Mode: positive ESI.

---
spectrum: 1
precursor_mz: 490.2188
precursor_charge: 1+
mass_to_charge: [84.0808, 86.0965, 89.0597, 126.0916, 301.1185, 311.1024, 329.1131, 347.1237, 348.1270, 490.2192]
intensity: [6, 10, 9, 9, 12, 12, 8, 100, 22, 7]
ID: By mass alone: 126.0916 C7H12NO+, 89.0597 C4H9O2+, 86.0965 C5H12N+, 84.0808 C5H10N+. Retention time: 163 s.

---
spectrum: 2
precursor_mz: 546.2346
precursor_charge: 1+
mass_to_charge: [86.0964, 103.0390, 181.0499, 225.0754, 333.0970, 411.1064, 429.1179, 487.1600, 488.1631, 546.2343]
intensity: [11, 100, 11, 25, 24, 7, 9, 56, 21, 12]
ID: By mass alone: 103.0390 C4H7O3+, 86.0964 C5H12N+. Candidate ion formulas, none certain: C28H36NO10+, score 0.17. Retention time: 170 s.

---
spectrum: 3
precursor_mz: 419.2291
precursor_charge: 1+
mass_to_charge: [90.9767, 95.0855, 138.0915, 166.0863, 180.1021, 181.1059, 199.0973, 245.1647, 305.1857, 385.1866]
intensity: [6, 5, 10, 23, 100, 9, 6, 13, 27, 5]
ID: Tentative composition C21H31N4O5+. (p = 0.57). Retention time: 208 s.
Peak assignments: 95.0855: C7H11+ | 138.0915: C8H12NO+ | 166.0863: C9H12NO2+ | 180.1021: C10H14NO2+ | 245.1647: C15H21N2O+ | 305.1857: C17H25N2O3+ | 385.1866: C20H25N4O4+ (CH6O lost)

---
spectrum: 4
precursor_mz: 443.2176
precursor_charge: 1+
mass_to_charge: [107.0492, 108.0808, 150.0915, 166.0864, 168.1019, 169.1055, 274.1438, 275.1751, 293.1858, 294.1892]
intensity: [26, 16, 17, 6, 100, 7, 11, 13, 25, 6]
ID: Tentative composition C24H31N2O6+. (p = 0.63). Retention time: 213 s.
Peak assignments: 107.0492: C7H7O+ | 108.0808: C7H10N+ | 150.0915: C9H12NO+ | 166.0864: C9H12NO2+ | 168.1019: C9H14NO2+ | 274.1438: C16H20NO3+ | 275.1751: C16H23N2O2+ | 293.1858: C16H25N2O3+

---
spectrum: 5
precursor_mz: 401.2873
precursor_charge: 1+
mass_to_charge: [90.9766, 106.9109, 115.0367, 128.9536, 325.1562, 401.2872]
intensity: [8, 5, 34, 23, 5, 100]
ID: Tentative composition C20H42NaO6+. Another ion of the same compound would help confirm this. Retention time: 310 s.

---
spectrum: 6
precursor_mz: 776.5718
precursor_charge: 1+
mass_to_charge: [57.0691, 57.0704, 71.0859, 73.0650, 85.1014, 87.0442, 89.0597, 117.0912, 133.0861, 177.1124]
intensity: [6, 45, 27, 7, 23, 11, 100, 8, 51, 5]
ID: C38H82NO14+; most likely C38H78O14 as [M+NH4]+. No structure assigned. (p = 0.89). Retention time: 338 s.
Peak assignments: 57.0691: C4H9+ | 57.0704: C4H9+ | 71.0859: C5H11+ | 73.0650: C4H9O+ | 85.1014: C6H13+ | 87.0442: C4H7O2+ | 89.0597: C4H9O2+ | 117.0912: C6H13O2+ | 133.0861: C6H13O3+ | 177.1124: C8H17O4+
Ranked candidates for C38H78O14 [M+NH4]+: CCCCCCCCCCCCOCCOCCOCCOCCOCCOCCOCCOCCOCCOCCOCCOCCOCCO, p=0.47 | not listed, p=0.53

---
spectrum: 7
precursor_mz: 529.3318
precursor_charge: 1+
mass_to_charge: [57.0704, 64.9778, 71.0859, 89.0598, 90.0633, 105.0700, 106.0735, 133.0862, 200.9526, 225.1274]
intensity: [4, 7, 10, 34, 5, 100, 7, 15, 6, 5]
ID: By mass alone: 133.0862 C6H13O3+, 105.0700 C8H9+, 89.0598 C4H9O2+, 71.0859 C5H11+. Possible markers: 133.0862 (polyethylene glycol unit), 89.0598 (polyethylene glycol unit). Retention time: 366 s.

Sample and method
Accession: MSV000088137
